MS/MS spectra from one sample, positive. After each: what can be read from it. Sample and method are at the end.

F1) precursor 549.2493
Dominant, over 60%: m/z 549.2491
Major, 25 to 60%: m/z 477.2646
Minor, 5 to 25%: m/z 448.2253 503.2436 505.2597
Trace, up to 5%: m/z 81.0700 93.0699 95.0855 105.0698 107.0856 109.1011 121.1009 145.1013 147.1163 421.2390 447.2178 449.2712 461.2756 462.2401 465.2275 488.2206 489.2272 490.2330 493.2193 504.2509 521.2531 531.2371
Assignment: Likely formula C33H32N4O4 ([M+H]+, ion C33H33N4O4+). Eluted at 11.5 min.
Peak formulas, by exact mass: 81.0700: C6H9+; 95.0855: C7H11+; 421.2390: C28H29N4+; 448.2253: C29H28N4O+•; 477.2646: C31H33N4O+; 503.2436: C32H31N4O2+; 505.2597: C32H33N4O2+; 521.2531: C32H33N4O3+; 549.2491: precursor
Chance of each structure for C33H32N4O4 [M+H]+: C=Cc1c(C)c2cc3nc4c5c6nc(cc7[nH]c(cc1[nH]2)c(C)c7CC)C(C)=C6C(=O)OC5(O)C(=O)CCC4C3C, p=0.21; C=Cc1c(C)c2cc3nc(c4c5[nH]c(cc6nc(cc1[nH]2)C(C)=C6CC)c(C)c5C(=O)OC4=O)C(CCC=O)C3C (in silico), p=0.08; C=Cc1c(C)c2cc3[nH]c(cc4nc(cc5nc(cc1[nH]2)C(C)=C5CC(=O)O)C(CCC(=O)O)=C4C)c(C)c3C=C, p=0.03; not listed, p=0.68

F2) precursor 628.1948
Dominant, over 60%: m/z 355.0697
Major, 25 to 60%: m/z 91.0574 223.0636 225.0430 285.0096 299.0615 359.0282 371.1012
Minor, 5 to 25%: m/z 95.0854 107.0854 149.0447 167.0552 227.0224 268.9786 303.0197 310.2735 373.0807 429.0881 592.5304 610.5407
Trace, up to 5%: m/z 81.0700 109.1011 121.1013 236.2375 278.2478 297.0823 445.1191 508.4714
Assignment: Reads as siloxane background ion. Eluted at 11.6 min.

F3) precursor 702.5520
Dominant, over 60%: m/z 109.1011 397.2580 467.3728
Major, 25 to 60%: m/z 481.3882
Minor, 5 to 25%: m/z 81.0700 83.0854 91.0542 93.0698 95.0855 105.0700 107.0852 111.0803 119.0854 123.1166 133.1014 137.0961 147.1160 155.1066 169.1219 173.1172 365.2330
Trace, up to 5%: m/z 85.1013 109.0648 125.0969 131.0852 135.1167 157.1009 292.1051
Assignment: Likely formula C39H72O9 ([M+NH4]+, ion C39H76NO9+). Eluted at 11.5 min.
Peak formulas, by exact mass: 81.0700: C6H9+; 83.0854: C6H11+; 85.1013: C6H13+; 91.0542: C7H7+; 93.0698: C7H9+; 95.0855: C7H11+; 105.0700: C8H9+; 107.0852: C8H11+; 109.0648: C7H9O+; 109.1011: C8H13+; 111.0803: C7H11O+; 119.0854: C9H11+; 123.1166: C9H15+; 125.0969: C8H13O+; 131.0852: C10H11+; 133.1014: C10H13+; 135.1167: C10H15+; 137.0961: C9H13O+; 147.1160: C11H15+; 155.1066: C9H15O2+; 157.1009: C12H13+; 169.1219: C10H17O2+; 173.1172: C9H17O3+; 365.2330: C21H33O5+; 467.3728: C28H51O5+; 481.3882: C29H53O5+

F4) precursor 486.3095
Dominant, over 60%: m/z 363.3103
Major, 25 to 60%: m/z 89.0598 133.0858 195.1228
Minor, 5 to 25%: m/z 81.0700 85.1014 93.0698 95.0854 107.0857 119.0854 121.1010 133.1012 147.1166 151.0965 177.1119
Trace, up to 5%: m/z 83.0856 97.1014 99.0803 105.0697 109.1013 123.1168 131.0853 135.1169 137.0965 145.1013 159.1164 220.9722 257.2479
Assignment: Ion formula probably C22H48NO8S+. Another ion of the same compound would help confirm this. Eluted at 11.5 min.
Peak formulas, by exact mass: 81.0700: C6H9+; 83.0856: C6H11+; 85.1014: C6H13+; 89.0598: C4H9O2+; 93.0698: C7H9+; 95.0854: C7H11+; 97.1014: C7H13+; 107.0857: C8H11+; 109.1013: C8H13+; 119.0854: C9H11+; 123.1168: C9H15+; 133.0858: C6H13O3+; 133.1012: C10H13+; 145.1013: C11H13+; 147.1166: C11H15+; 151.0965: C6H15O4+; 177.1119: C8H17O4+; 195.1228: C8H19O5+; 363.3103: C20H43O5+

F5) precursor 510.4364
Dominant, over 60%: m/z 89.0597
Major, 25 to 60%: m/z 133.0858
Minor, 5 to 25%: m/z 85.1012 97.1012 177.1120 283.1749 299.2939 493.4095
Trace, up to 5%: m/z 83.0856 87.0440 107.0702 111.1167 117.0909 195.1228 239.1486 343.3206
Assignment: [M+NH4]+ of C27H56O7; a weak lead is CCCCCCCCCCCCCCCOCCOCCOCCOCCOCCOCCO or something close to it. Eluted at 11.6 min.
Peak formulas, by exact mass: 83.0856: C6H11+; 85.1012: C6H13+; 97.1012: C7H13+; 283.1749: C12H27O7+; 493.4095: C27H57O7+
Chance of each structure for C27H56O7 [M+NH4]+: CCCCCCCCCCCCCCCOCCOCCOCCOCCOCCOCCO, p=0.50; not listed, p=0.50

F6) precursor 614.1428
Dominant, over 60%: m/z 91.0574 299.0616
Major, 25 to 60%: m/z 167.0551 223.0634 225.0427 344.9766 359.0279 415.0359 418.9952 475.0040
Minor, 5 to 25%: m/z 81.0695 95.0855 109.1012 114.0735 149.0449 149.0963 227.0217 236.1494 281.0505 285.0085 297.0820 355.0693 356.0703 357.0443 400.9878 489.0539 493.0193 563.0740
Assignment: Reads as siloxane background ion. Eluted at 11.5 min.

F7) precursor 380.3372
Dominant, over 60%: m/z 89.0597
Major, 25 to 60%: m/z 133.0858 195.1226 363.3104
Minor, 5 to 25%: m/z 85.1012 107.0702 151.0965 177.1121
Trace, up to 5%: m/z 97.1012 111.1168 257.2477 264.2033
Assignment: Likely 3,6,9,12-Tetraoxatetracosan-1-ol, CCCCCCCCCCCCOCCOCCOCCOCCO or a close isomer (C20H42O5, [M+NH4]+). Eluted at 11.6 min.
Peak formulas, by exact mass: 85.1012: C6H13+; 107.0702: C4H11O3+; 151.0965: C6H15O4+; 195.1226: C8H19O5+; 363.3104: C20H43O5+
Chance of each structure for C20H42O5 [M+NH4]+: 3,6,9,12-Tetraoxatetracosan-1-ol, CCCCCCCCCCCCOCCOCCOCCOCCO, p=0.83; 2-[2-[2-[2-(3-methylundecoxy)ethoxy]ethoxy]ethoxy]ethanol, CCCCCCCCC(C)CCOCCOCCOCCOCCO, p=0.06; not listed, p=0.11

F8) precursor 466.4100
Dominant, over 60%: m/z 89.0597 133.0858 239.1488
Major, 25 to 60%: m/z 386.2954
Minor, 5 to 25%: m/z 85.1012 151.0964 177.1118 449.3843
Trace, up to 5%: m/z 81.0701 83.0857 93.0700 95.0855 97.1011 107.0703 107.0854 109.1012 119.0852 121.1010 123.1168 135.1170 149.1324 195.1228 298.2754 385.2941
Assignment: [M+NH4]+ of C25H52O6; a weak lead is CCCCCCCCCCCCCCCOCCOCCOCCOCCOCCO or something close to it. Eluted at 11.6 min.
Peak formulas, by exact mass: 81.0701: C6H9+; 85.1012: C6H13+; 107.0854: C8H11+; 109.1012: C8H13+; 151.0964: C6H15O4+; 195.1228: C8H19O5+; 239.1488: C10H23O6+; 449.3843: C25H53O6+
Chance of each structure for C25H52O6 [M+NH4]+: CCCCCCCCCCCCCCCOCCOCCOCCOCCOCCO, p=0.50; not listed, p=0.50

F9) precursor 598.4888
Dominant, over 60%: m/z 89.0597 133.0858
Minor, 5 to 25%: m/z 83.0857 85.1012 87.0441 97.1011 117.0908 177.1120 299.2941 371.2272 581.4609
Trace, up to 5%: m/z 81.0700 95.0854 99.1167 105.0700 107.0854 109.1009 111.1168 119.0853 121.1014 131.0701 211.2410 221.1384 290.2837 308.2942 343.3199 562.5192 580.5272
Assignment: [M+NH4]+ of C31H64O9; a weak lead is CCCCCCCCCCCCCCCOCCOCCOCCOCCOCCOCCOCCOCCO or something close to it. Eluted at 11.6 min.
Peak formulas, by exact mass: 81.0700: C6H9+; 83.0857: C6H11+; 85.1012: C6H13+; 87.0441: C4H7O2+; 97.1011: C7H13+; 117.0908: C6H13O2+; 299.2941: C19H39O2+; 371.2272: C16H35O9+; 581.4609: C31H65O9+
Chance of each structure for C31H64O9 [M+NH4]+: CCCCCCCCCCCCCCCOCCOCCOCCOCCOCCOCCOCCOCCO, p=0.67; not listed, p=0.33

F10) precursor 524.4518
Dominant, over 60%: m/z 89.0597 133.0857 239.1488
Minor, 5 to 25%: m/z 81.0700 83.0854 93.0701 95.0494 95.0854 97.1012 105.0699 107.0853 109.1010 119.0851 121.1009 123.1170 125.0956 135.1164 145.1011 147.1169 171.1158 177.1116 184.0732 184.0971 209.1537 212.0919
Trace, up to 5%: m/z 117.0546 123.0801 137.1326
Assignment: Likely formula C28H58O7 ([M+NH4]+, ion C28H62NO7+). Class: Organooxygen compounds. This scan alone may not settle the call. Eluted at 11.5 min.
Peak formulas, by exact mass: 81.0700: C6H9+; 83.0854: C6H11+; 93.0701: C7H9+; 95.0494: C6H7O+; 95.0854: C7H11+; 97.1012: C7H13+; 105.0699: C8H9+; 107.0853: C8H11+; 109.1010: C8H13+; 117.0546: C5H9O3+; 119.0851: C9H11+; 123.0801: C8H11O+; 123.1170: C9H15+; 125.0956: C8H13O+; 135.1164: C10H15+; 137.1326: C10H17+; 145.1011: C11H13+; 147.1169: C11H15+; 171.1158: C13H15+; 184.0971: C9H14NO3+; 209.1537: C13H21O2+; 239.1488: C10H23O6+

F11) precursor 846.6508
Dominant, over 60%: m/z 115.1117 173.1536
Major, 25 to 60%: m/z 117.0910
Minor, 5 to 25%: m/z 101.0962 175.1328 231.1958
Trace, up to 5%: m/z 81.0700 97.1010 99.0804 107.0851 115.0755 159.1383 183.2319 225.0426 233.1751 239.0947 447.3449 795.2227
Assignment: Likely formula C43H88O14 ([M+NH4]+, ion C43H92NO14+). Class: Organooxygen compounds. Eluted at 11.5 min.
Peak formulas, by exact mass: 101.0962: C6H13O+; 115.0755: C6H11O2+; 115.1117: C7H15O+; 117.0910: C6H13O2+; 173.1536: C10H21O2+; 175.1328: C9H19O3+; 231.1958: C13H27O3+
Chance of each structure for C43H88O14 [M+NH4]+: CCCCOCC(C)OCC(C)OCC(C)OCC(C)OCC(C)OCC(C)OCC(C)OCC(C)OCC(C)OCC(C)OCC(C)OCC(C)OCC(C)O (in silico), p=0.17; CCCCOC(C)COC(C)COC(C)COC(C)COC(C)COC(C)COC(C)COC(C)COC(C)COC(C)COC(C)COC(C)COC(C)CO, p=0.09; not listed, p=0.74

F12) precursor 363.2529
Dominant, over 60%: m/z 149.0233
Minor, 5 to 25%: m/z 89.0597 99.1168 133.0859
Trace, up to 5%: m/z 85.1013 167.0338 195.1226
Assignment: [M+H]+ of C22H34O4; a weak lead is Diheptyl phthalate, CCCCCCCOC(=O)c1ccccc1C(=O)OCCCCCCC or something close to it. Eluted at 11.4 min.
Peak formulas, by exact mass: 99.1168: C7H15+; 149.0233: C8H5O3+
Chance of each structure for C22H34O4 [M+H]+: Diisoheptyl phthalate, CC(C)CCCCOC(=O)c1ccccc1C(=O)OCCCCC(C)C, p=0.08; Diheptyl phthalate, CCCCCCCOC(=O)c1ccccc1C(=O)OCCCCCCC, p=0.05; not listed, p=0.87

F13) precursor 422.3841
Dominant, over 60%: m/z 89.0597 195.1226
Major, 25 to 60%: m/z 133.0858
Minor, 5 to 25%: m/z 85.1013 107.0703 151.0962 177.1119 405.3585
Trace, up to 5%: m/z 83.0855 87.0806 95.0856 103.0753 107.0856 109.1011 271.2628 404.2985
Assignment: [M+NH4]+ of C23H48O5; a weak lead is 2-[2-[2-(2-pentadecoxyethoxy)ethoxy]ethoxy]ethanol, CCCCCCCCCCCCCCCOCCOCCOCCOCCO or something close to it. Class: Organooxygen compounds. Eluted at 11.6 min.
Peak formulas, by exact mass: 85.1013: C6H13+; 95.0856: C7H11+; 107.0703: C4H11O3+; 151.0962: C6H15O4+; 195.1226: C8H19O5+
Chance of each structure for C23H48O5 [M+NH4]+: 2-[2-[2-(2-pentadecoxyethoxy)ethoxy]ethoxy]ethanol, CCCCCCCCCCCCCCCOCCOCCOCCOCCO, p=0.50; not listed, p=0.50

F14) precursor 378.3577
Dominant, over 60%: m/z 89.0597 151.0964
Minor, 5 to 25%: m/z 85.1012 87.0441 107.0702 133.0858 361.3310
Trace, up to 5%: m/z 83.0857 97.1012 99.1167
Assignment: [M+NH4]+ of C21H44O4; a weak lead is 2-[2-(2-pentadecoxyethoxy)ethoxy]ethanol, CCCCCCCCCCCCCCCOCCOCCOCCO or something close to it. Eluted at 11.6 min.
Peak formulas, by exact mass: 85.1012: C6H13+; 87.0441: C4H7O2+; 107.0702: C4H11O3+; 151.0964: C6H15O4+; 361.3310: C21H45O4+
Chance of each structure for C21H44O4 [M+NH4]+: 2-[2-(2-pentadecoxyethoxy)ethoxy]ethanol, CCCCCCCCCCCCCCCOCCOCCOCCO, p=0.66; not listed, p=0.34

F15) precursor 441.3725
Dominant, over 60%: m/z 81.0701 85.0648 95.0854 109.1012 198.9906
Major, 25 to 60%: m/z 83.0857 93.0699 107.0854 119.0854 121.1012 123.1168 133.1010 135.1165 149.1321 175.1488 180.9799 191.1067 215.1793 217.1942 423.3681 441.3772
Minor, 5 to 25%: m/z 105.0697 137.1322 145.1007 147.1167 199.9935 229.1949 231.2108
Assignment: Composition C30H49O2+; not identified further. Eluted at 11.6 min.
Peak formulas, by exact mass: 81.0701: C6H9+; 83.0857: C6H11+; 85.0648: C5H9O+; 93.0699: C7H9+; 95.0854: C7H11+; 105.0697: C8H9+; 107.0854: C8H11+; 109.1012: C8H13+; 119.0854: C9H11+; 123.1168: C9H15+; 133.1010: C10H13+; 135.1165: C10H15+; 137.1322: C10H17+; 145.1007: C11H13+; 147.1167: C11H15+; 149.1321: C11H17+; 175.1488: C13H19+; 191.1067: C12H15O2+; 215.1793: C16H23+; 217.1942: C16H25+; 229.1949: C17H25+; 231.2108: C17H27+; 441.3772: precursor

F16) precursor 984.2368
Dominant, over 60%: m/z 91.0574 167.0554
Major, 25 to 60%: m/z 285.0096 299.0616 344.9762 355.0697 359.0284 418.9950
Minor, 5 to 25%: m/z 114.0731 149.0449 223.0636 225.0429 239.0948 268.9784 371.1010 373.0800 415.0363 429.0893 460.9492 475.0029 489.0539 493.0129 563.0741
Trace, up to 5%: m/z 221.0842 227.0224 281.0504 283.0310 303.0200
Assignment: Reads as siloxane background ion. Eluted at 11.6 min.

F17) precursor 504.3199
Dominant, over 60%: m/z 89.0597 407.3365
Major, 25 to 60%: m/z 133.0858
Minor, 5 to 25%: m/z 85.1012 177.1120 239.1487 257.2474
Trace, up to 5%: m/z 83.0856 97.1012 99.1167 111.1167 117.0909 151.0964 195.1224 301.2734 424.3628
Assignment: Likely C12-alkyl-5-ethoxy-sulfate, CCCCCCCCCCCCOCCOCCOCCOCCOCCOS(=O)(=O)O or a close isomer (C22H46O9S, [M+NH4]+). Class: Organic sulfuric acids and derivatives. Eluted at 11.6 min.
Peak formulas, by exact mass: 85.1012: C6H13+; 89.0597: C4H9O2+; 133.0858: C6H13O3+; 151.0964: C6H15O4+; 177.1120: C8H17O4+; 239.1487: C10H23O6+; 257.2474: C16H33O2+; 407.3365: C22H47O6+
Chance of each structure for C22H46O9S [M+NH4]+: C12-alkyl-5-ethoxy-sulfate, CCCCCCCCCCCCOCCOCCOCCOCCOCCOS(=O)(=O)O, p=0.74; not listed, p=0.26

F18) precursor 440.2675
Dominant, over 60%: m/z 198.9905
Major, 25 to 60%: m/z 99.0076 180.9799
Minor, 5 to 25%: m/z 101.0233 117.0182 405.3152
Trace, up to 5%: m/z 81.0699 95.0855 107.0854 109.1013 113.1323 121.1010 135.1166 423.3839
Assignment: Tentatively Docusate, CCCCC(CC)COC(=O)CC(C(=O)OCC(CC)CCCC)S(=O)(=O)O (C20H38O7S, [M+NH4]+). Class: Fatty Acyls. Eluted at 11.5 min.
Peak formulas, by exact mass: 99.0076: C4H3O3+; 101.0233: C4H5O3+; 113.1323: C8H17+; 117.0182: C4H5O4+; 180.9799: C4H5O6S+; 198.9905: C4H7O7S+
Chance of each structure for C20H38O7S [M+NH4]+: Docusate, CCCCC(CC)COC(=O)CC(C(=O)OCC(CC)CCCC)S(=O)(=O)O, p=0.64; 1,4-di(octan-3-yloxy)-1,4-dioxobutane-2-sulfonic acid, CCCCCC(CC)OC(=O)CC(C(=O)OC(CC)CCCCC)S(=O)(=O)O, p=0.04; 1,4-dioctoxy-1,4-dioxobutane-2-sulfonic acid, CCCCCCCCOC(=O)CC(C(=O)OCCCCCCCC)S(=O)(=O)O, p=0.03; not listed, p=0.29

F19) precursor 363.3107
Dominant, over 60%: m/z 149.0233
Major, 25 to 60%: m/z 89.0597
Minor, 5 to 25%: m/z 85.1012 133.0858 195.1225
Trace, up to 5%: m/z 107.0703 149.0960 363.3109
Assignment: Composition C20H43O5+; not identified further. Eluted at 11.5 min.

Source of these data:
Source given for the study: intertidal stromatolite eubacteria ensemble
Mass spectrometer: Q Exactive
Method: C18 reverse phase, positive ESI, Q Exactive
Material: pool water (dissolved organic matter)
Setting: stromatolite barrage pool
Extract: methanol (100%)
Site: S2
Study: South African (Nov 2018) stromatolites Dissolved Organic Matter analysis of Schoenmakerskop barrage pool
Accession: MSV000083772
